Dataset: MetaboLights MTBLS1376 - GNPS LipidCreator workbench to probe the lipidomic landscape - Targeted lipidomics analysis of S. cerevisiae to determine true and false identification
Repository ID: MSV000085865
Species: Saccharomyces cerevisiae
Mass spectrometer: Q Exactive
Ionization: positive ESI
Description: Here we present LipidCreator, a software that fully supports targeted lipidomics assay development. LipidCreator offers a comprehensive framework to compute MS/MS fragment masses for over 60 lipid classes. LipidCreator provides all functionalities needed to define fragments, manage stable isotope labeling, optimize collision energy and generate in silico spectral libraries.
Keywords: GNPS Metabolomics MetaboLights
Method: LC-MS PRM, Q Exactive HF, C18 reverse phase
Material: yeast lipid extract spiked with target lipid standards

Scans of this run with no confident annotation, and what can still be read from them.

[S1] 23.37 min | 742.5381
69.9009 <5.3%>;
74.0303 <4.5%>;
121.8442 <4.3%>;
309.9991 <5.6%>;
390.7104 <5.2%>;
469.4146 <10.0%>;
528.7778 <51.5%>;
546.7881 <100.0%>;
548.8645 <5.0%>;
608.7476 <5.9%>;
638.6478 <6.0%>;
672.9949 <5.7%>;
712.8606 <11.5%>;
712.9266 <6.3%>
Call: Ion formula probably C41H77NO8P+. This scan alone may not settle the call. Some main peaks are unassigned, so the spectrum may be mixed.

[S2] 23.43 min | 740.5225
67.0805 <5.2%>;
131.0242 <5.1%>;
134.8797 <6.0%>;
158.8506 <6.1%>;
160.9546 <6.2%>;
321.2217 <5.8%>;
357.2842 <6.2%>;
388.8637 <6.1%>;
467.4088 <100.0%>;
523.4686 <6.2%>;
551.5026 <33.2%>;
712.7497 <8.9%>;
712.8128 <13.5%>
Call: Ion formula probably C41H75NO8P+. This scan alone may not settle the call. Estimated probability 0.75.
Peak formulas, by exact mass: 551.5026 C35H67O4+ (loss of C6H8NO4P); 467.4088 C29H55O4+; 321.2217 C23H29O+

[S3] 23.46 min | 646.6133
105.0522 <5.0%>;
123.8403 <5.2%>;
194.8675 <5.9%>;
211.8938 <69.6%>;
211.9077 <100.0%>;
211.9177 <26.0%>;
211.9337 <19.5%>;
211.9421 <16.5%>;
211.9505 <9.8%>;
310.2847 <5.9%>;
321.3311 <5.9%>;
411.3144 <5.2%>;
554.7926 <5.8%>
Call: Reads as inorganic or metal-containing ion. Estimated probability 0.80.
